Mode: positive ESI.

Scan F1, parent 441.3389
149.0961  100 (C10H13O+)
95.0855  72 (C7H11+)
189.1273  52 (C13H17O+)
107.0855  51 (C8H11+)
133.1012  49
159.1169  48 (C12H15+)
175.1480  45 (C13H19+)
119.0855  44 (C9H11+)
121.1011  43
81.0700  42 (C6H9+)
147.1168  41 (C11H15+)
187.1481  40 (C14H19+)
109.1012  39 (C8H13+)
161.1325  38 (C12H17+)
173.1325  37 (C13H17+)
171.1169  37 (C13H15+)
163.1481  34 (C12H19+)
145.1013  34 (C11H13+)
149.1325  31 (C11H17+)
93.0699  31 (C7H9+)
201.1635  31 (C15H21+)
423.3274  30 (C29H43O2+ (loss of H2O))
-> Composition C29H45O3+; not identified further. This scan alone may not settle the call. It comes off at 4.5 min.

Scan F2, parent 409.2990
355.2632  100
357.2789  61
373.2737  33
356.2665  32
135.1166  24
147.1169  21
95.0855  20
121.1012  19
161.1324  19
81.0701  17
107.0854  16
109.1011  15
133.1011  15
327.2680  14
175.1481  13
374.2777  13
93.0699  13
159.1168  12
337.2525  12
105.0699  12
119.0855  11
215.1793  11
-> Small ions: 161.1324 C12H17+, 159.1168 C12H15+, 147.1169 C11H15+, 135.1166 C10H15+, 119.0855 C9H11+, 109.1011 C8H13+, 107.0854 C8H11+, 105.0699 C8H9+, 95.0855 C7H11+, 93.0699 C7H9+, 81.0701 C6H9+. No confident formula. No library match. It comes off at 4.5 min.

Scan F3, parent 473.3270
187.1481  100 (C14H19+)
173.1325  90 (C13H17+)
149.0962  78 (C10H13O+)
233.1537  69 (C15H21O2+)
161.1325  67 (C12H17+)
159.1169  63 (C12H15+)
95.0855  56 (C7H11+)
119.0856  55 (C9H11+)
145.1012  54 (C11H13+)
199.1480  50 (C15H19+)
185.1325  49 (C14H17+)
473.3320  49
107.0855  46 (C8H11+)
109.1011  42 (C8H13+)
135.1168  42 (C10H15+)
175.1482  41 (C13H19+)
133.1012  41
201.1637  40 (C15H21+)
121.1012  37
97.0648  37 (C6H9O+)
147.1167  36 (C11H15+)
455.3161  35 (C27H44NaO4+ (loss of H2O))
-> Composition C27H46NaO5+; not identified further. This ion alone may not settle the call. It comes off at 4.5 min.

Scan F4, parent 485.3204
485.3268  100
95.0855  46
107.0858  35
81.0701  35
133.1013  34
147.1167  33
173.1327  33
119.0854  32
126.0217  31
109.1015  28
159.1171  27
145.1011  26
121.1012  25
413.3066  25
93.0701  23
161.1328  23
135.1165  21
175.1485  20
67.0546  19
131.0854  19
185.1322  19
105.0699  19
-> Small ions: 173.1327 C13H17+, 161.1328 C12H17+, 159.1171 C12H15+, 147.1167 C11H15+, 145.1011 C11H13+, 135.1165 C10H15+, 131.0854 C10H11+, 119.0854 C9H11+, 109.1015 C8H13+, 107.0858 C8H11+, 105.0699 C8H9+, 95.0855 C7H11+, 93.0701 C7H9+, 81.0701 C6H9+, 67.0546 C5H7+. Ranked ion formulas (unconfirmed): C25H45N2O7+ (95% of fragment height). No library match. It comes off at 4.6 min.

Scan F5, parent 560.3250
427.3205  100 (C25H47O3S+)
409.3095  35
428.3236  31
480.3693  31 (C28H50NO5+ (loss of SO3))
140.0683  14
410.3139  12
95.0855  10 (C7H11+)
109.1013  9 (C8H13+)
481.3719  8
145.1010  7 (C11H13+)
81.0700  7 (C6H9+)
269.1894  7 (C19H25O+)
159.1172  6 (C12H15+)
123.1169  6 (C9H15+)
121.1011  6
107.0855  5 (C8H11+)
119.0854  5 (C9H11+)
105.0698  5 (C8H9+)
147.1167  5 (C11H15+)
391.2987  4
133.1013  4
131.0849  4
-> Ion formula probably C28H50NO8S+. It comes off at 4.6 min.

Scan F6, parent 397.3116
397.3092  100 (C27H41O2+ (precursor))
357.2789  60 (C24H37O2+ (loss of C3H4))
379.2996  44 (C27H39O+ (loss of H2O))
109.1012  38 (C8H13+)
95.0856  35 (C7H11+)
81.0701  29 (C6H9+)
107.0855  29 (C8H11+)
159.1170  23 (C12H15+)
93.0699  23 (C7H9+)
69.0702  22 (C5H9+)
121.1012  22
147.1168  21 (C11H15+)
271.2051  21 (C19H27O+)
135.1167  20 (C10H15+)
119.0855  19 (C9H11+)
161.1324  19 (C12H17+)
157.1015  18 (C12H13+)
133.1010  17
145.1013  17 (C11H13+)
380.3029  15
149.1325  15 (C11H17+)
361.2869  14 (C27H37+ (loss of 2 H2O))
-> Composition C27H41O2+; not identified further. This scan alone may not settle the call. It comes off at 4.6 min.

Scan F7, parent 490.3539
95.0855  100 (C7H11+)
161.1326  96 (C12H17+)
175.1481  88 (C13H19+)
149.0961  84 (C10H13O+)
119.0856  83 (C9H11+)
145.1010  81 (C11H13+)
121.1011  78
153.0911  77 (C9H13O2+)
173.1323  75 (C13H17+)
109.1010  74 (C8H13+)
159.1168  72 (C12H15+)
189.1273  71 (C13H17O+)
133.1010  71
81.0700  69 (C6H9+)
147.1168  68 (C11H15+)
187.1481  68 (C14H19+)
455.3146  66 (C29H43O4+ (loss of H2O + NH3))
107.0855  66 (C8H11+)
135.1169  63 (C10H15+)
437.3047  53 (C29H41O3+ (loss of 2 H2O + NH3))
201.1635  49 (C15H21+)
177.1636  48 (C13H21+)
-> Likely formula C29H44O5 ([M+NH4]+, ion C29H48NO5+). It comes off at 4.7 min.

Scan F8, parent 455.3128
413.2663  100 (C26H37O4+ (loss of C3H6))
414.2696  42
95.0855  41 (C7H11+)
175.1480  25 (C13H19+)
149.0961  24 (C10H13O+)
159.1169  24 (C12H15+)
187.1480  24 (C14H19+)
119.0855  24 (C9H11+)
121.1011  23
107.0855  23 (C8H11+)
109.1011  23 (C8H13+)
133.1011  21
455.3155  20 (C29H43O4+ (precursor))
81.0700  20 (C6H9+)
173.1327  18 (C13H17+)
93.0699  18 (C7H9+)
145.1011  18 (C11H13+)
147.1167  18 (C11H15+)
163.1482  17 (C12H19+)
437.3031  16 (C29H41O3+ (loss of H2O))
149.1327  16 (C11H17+)
135.1167  15 (C10H15+)
-> Composition C29H43O4+; not identified further. This scan alone may not settle the call. It comes off at 4.8 min.

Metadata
Species: Mus musculus
MS platform: Q Exactive
Study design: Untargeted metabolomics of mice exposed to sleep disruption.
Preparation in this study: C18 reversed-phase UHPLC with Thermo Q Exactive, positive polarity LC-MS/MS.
Treatment: sleep disruption (group not specified)
Method: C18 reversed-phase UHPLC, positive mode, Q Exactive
Strain: C57BL/6N
Data set: ONR MouseStudy
Keywords: Sleep disruption
